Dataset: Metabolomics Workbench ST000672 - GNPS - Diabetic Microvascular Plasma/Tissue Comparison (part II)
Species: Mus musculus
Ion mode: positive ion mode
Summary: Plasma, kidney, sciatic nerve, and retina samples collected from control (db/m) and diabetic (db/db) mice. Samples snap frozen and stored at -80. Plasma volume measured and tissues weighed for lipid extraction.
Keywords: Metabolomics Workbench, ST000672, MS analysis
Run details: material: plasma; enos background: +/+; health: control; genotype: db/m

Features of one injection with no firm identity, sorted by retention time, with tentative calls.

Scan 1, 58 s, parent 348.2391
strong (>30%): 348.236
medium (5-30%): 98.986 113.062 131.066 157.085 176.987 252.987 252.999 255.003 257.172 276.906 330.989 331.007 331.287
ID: Unassigned.

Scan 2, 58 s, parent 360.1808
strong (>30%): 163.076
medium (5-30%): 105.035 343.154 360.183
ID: [M+NH4]+ of C20H22O5; a weak lead is Di(propylene glycol) dibenzoate, CC(COCC(C)OC(=O)c1ccccc1)OC(=O)c1ccccc1 or something close to it.
Fragment ions: 163.076: C10H11O2+ loss of C10H15NO3; 343.154: C20H23O5+ loss of NH3; 360.183: C20H26NO5+ (precursor)
Structure candidates for C20H22O5 [M+NH4]+, most likely first: Di(propylene glycol) dibenzoate, CC(COCC(C)OC(=O)c1ccccc1)OC(=O)c1ccccc1 0.40; 3-(3-benzoyloxypropoxy)propyl benzoate, O=C(OCCCOCCCOC(=O)c1ccccc1)c1ccccc1 0.08; 2-(2-benzoyloxypropoxy)propyl benzoate, CC(COC(=O)c1ccccc1)OCC(C)OC(=O)c1ccccc1 0.04; 2-(1-benzoyloxypropan-2-yloxy)propyl benzoate, CC(COC(=O)c1ccccc1)OC(C)COC(=O)c1ccccc1 0.03; none of these 0.45

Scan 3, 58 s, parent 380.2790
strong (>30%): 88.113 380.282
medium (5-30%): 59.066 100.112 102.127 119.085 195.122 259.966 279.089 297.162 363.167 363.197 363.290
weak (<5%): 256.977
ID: Ion formula probably C22H38NO4+. A better scan would help confirm this.
Fragment ions: 88.113: C5H14N+; 100.112: C6H14N+; 102.127: C6H16N+; 119.085: C9H11+; 380.282: C22H38NO4+ (precursor)

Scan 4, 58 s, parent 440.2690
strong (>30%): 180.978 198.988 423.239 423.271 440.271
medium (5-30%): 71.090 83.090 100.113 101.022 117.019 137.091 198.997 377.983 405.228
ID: Ion formula probably C20H42NO7S+.

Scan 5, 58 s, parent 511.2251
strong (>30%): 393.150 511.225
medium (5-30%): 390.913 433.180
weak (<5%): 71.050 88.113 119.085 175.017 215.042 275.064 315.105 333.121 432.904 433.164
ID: Losses from the precursor: C6H6 to 433.180. By mass alone: 119.085 C9H11+.

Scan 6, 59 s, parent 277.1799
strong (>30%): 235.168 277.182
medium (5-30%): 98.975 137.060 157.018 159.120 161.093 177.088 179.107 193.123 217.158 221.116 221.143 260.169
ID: Losses from the precursor: C2H2O to 235.168, C2H4O2 to 217.158.

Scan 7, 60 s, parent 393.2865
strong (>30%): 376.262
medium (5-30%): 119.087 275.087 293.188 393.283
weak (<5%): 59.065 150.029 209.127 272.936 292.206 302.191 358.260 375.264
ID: [M+NH4]+ of C21H33N3O3; best candidate, uncertain: CC(C)(C)C(=O)Nc1cc(NC(=O)C(C)(C)C)cc(NC(=O)C(C)(C)C)c1. Likely class: Benzene and substituted derivatives. A better scan would help confirm this.
Fragment ions: 293.188: C16H25N2O3+ loss of C5H12N2; 376.262: C21H34N3O3+ loss of NH3; 393.283: C21H37N4O3+ (precursor)
Structure candidates for C21H33N3O3 [M+NH4]+, most likely first: CC(C)(C)C(=O)Nc1cc(NC(=O)C(C)(C)C)cc(NC(=O)C(C)(C)C)c1 0.61; N-[3,5-bis(2-methylbutanoylamino)phenyl]-2-methylbutanamide, CCC(C)C(=O)Nc1cc(NC(=O)C(C)CC)cc(NC(=O)C(C)CC)c1 0.04; none of these 0.35

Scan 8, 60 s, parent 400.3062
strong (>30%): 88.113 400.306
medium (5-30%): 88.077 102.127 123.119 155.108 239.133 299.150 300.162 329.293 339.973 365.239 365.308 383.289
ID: Ion formula probably C22H42NO5+. A better scan would help confirm this.

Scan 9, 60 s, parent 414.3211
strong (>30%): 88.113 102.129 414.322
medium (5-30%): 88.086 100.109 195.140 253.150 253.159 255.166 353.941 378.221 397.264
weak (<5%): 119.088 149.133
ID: By mass alone: 102.129 C6H16N+, 88.113 C5H14N+. Ranked ion formulas (unconfirmed): C23H44NO5+ (35% of fragment height).

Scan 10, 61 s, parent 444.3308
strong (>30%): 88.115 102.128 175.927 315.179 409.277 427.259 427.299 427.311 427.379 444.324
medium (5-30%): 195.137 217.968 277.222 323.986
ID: By mass alone: 102.128 C6H16N+.

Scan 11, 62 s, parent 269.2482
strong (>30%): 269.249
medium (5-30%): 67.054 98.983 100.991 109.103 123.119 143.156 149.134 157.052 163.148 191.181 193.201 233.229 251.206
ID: Ion formula probably C17H33O2+. A better scan would help confirm this.

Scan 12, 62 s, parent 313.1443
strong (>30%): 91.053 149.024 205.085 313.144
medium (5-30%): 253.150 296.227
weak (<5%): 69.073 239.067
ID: The ion is C19H21O4+. A better scan would help confirm this.

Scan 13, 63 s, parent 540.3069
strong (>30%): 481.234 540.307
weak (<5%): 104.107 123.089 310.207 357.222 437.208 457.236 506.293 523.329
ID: Likely formula C26H48NO7P ([M+Na]+, ion C26H48NNaO7P+). Likely class: Glycerophospholipids.
Fragment ions: 104.107: C5H14NO+; 437.208: C21H35NaO6P+ loss of C5H13NO; 481.234: C23H39NaO7P+ loss of C3H9N; 540.307: C26H48NNaO7P+ (precursor)

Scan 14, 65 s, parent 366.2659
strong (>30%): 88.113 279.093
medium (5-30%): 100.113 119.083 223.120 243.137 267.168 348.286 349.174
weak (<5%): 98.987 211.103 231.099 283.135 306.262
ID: Ion formula probably C21H36NO4+. A better scan would help confirm this.
Fragment ions: 88.113: C5H14N+; 100.113: C6H14N+

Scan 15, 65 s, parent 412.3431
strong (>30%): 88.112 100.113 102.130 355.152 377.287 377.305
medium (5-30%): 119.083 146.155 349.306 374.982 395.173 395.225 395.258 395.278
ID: Ion formula probably C24H46NO4+.

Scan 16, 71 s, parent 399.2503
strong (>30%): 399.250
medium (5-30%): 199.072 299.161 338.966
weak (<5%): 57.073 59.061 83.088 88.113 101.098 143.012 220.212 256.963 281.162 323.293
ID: Likely Tri(butoxyethyl)phosphate, CCCCOCCOP(=O)(OCCOCCCC)OCCOCCCC or a close isomer (C18H39O7P, [M+H]+).
Fragment ions: 143.012: C2H8O5P+; 199.072: C6H16O5P+; 299.161: C12H28O6P+ loss of C6H12O; 399.250: C18H40O7P+ (precursor)
Structure candidates for C18H39O7P [M+H]+, most likely first: Tri(butoxyethyl)phosphate, CCCCOCCOP(=O)(OCCOCCCC)OCCOCCCC 0.39; none of these 0.61

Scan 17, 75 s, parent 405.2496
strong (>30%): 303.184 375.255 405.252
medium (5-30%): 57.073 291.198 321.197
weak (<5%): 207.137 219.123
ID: Ranked ion formulas (unconfirmed): C21H33N4O4+ (81% of fragment height).

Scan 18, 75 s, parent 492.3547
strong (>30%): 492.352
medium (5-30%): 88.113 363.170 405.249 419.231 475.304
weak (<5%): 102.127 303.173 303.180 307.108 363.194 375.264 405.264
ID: By mass alone: 102.127 C6H16N+, 88.113 C5H14N+.

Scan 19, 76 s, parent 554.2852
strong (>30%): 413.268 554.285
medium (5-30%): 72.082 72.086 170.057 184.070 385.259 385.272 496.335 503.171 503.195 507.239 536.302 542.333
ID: Losses from the precursor: C2H8NO4P to 413.268. By mass alone: 72.082 C4H10N+.

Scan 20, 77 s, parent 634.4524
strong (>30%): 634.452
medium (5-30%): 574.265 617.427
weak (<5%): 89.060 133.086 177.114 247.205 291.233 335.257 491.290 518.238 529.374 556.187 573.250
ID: [M+NH4]+ of C33H60O10; best candidate, uncertain: Nonoxynol-9, CCCCCCCCCc1ccc(OCCOCCOCCOCCOCCOCCOCCOCCOCCO)cc1. Likely class: Phenol ethers.
Fragment ions: 89.060: C4H9O2+; 133.086: C6H13O3+; 247.205: C17H27O+; 291.233: C19H31O2+; 335.257: C21H35O3+; 529.374: C29H53O8+ loss of C4H11NO2; 617.427: C33H61O10+ loss of NH3; 634.452: C33H64NO10+ (precursor)
Structure candidates for C33H60O10 [M+NH4]+, most likely first: Nonoxynol-9, CCCCCCCCCc1ccc(OCCOCCOCCOCCOCCOCCOCCOCCOCCO)cc1 0.62; CCC(C)CCC(CC)c1ccc(OCCOCCOCCOCCOCCOCCOCCOCCOCCO)cc1 0.07; CCC(C)CC(C)(CC)c1ccc(OCCOCCOCCOCCOCCOCCOCCOCCOCCO)cc1 0.06; CCCCCCC(C)(C)c1ccc(OCCOCCOCCOCCOCCOCCOCCOCCOCCO)cc1 0.04; none of these 0.21

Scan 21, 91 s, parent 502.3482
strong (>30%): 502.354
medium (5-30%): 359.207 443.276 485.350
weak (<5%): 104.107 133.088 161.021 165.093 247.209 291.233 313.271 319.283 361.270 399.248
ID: Losses from the precursor: C3H9N to 443.276. By mass alone: 104.107 C5H14NO+.

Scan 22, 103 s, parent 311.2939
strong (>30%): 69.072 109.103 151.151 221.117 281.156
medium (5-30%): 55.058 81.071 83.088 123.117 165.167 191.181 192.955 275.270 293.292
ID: By mass alone: 123.117 C9H15+.

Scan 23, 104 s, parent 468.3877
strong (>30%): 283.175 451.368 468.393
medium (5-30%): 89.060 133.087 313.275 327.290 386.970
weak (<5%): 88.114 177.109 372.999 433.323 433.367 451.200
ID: Ion formula probably C24H54NO7+. The call may need more than this one scan.

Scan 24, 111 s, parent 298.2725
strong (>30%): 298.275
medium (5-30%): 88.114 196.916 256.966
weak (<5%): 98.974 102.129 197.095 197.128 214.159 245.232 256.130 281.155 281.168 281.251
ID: Ion formula probably C18H36NO2+. A better scan would help confirm this.

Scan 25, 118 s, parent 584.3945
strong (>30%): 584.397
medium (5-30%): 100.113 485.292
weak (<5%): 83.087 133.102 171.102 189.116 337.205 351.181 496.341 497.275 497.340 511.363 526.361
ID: By mass alone: 133.102 C10H13+, 100.113 C6H14N+.

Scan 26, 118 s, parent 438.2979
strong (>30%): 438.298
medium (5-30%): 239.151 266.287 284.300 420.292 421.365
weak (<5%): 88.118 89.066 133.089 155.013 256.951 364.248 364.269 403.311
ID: Ion formula probably C21H45NO6P+. Another ion of the same compound would help confirm this.

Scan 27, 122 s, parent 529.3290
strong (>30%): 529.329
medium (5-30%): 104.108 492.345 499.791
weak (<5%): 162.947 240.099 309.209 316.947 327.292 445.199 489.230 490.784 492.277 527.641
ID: By mass alone: 104.108 C5H14NO+.

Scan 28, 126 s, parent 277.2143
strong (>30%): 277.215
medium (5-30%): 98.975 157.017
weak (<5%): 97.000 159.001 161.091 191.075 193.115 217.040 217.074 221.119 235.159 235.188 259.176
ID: The ion is C16H30NaO2+. Another ion of the same compound would help confirm this.

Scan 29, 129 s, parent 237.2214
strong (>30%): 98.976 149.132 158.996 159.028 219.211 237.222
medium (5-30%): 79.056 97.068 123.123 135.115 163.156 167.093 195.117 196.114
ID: Likely formula C16H28O ([M+H]+, ion C16H29O+).
